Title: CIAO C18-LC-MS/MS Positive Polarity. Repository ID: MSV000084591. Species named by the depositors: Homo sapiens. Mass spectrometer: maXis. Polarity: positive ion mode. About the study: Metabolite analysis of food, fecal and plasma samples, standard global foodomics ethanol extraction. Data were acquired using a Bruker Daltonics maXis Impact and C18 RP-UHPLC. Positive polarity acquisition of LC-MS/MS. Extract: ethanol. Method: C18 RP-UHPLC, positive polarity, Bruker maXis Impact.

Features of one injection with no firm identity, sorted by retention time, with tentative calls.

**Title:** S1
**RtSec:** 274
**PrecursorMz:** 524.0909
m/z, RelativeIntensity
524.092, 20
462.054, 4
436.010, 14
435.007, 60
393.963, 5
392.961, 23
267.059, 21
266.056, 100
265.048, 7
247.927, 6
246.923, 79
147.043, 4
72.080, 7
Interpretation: Small ions: 72.080 C4H10N+. Candidate ion formulas, none certain: C15H28NO15P2+ (score 0.14, explains 98%).

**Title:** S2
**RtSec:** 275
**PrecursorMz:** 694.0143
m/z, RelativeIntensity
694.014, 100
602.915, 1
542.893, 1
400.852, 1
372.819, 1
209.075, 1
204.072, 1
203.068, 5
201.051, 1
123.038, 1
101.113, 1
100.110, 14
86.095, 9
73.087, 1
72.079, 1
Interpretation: Small ions: 100.110 C6H14N+, 86.095 C5H12N+. Possible markers: 86.095 (leucine or isoleucine immonium).

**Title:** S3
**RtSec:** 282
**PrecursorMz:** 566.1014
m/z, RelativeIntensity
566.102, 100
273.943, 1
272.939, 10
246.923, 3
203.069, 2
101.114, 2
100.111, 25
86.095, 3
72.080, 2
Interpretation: Small ions: 100.111 C6H14N+, 86.095 C5H12N+, 72.080 C4H10N+. Candidate ion formulas, none certain: C22H26NNaO13P+ (score 0.14, explains 92%).

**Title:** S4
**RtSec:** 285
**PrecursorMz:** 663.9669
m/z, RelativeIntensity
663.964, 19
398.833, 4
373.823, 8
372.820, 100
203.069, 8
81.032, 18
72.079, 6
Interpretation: Likely inorganic or metal-containing ion.

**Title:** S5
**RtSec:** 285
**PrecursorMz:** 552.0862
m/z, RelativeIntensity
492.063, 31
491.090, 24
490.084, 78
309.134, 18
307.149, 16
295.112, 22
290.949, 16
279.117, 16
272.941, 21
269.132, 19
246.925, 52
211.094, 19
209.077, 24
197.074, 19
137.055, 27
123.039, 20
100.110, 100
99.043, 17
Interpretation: Losses from the precursor: C2H4O2 to 492.063. Small ions: 100.110 C6H14N+.

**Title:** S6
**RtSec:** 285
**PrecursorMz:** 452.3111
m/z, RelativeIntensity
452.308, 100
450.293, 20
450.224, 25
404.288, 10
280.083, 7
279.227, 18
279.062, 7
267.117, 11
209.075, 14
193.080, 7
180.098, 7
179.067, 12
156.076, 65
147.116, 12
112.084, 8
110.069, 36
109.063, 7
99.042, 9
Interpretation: Fragments: 179.067 C10H11O3+, 147.116 C11H15+, 110.069 C5H8N3+. Ion formula probably C24H42N3O5+.
Ranked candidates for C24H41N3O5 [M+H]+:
0.12 O=C(O)CCCCCCCCCCCCCCCCC(=O)NC(Cc1cnc[nH]1)C(=O)O (in silico)
0.88 other

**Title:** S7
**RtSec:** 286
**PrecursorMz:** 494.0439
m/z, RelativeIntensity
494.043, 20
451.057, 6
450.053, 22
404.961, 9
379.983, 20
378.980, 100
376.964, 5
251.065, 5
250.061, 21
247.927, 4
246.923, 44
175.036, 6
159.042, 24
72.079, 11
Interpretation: Losses from the precursor: CO2 to 450.053. Small ions: 72.079 C4H10N+.

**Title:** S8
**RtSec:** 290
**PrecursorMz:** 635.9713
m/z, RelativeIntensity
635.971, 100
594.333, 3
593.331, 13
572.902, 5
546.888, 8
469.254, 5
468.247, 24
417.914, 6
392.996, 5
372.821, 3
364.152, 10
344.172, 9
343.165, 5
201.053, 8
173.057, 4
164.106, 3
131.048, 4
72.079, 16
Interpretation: Small ions: 164.106 C10H14NO+, 72.079 C4H10N+.
